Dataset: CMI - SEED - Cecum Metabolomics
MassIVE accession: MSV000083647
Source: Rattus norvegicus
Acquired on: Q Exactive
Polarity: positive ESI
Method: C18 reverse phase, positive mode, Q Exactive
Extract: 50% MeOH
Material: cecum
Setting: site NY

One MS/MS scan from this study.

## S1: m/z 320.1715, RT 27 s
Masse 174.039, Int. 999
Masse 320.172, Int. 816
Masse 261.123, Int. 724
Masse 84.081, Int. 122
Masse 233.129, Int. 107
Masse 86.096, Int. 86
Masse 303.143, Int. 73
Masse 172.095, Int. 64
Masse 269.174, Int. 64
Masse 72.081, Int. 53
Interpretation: Composition C15H22N5O3+; not identified further. This scan alone may not settle the call.
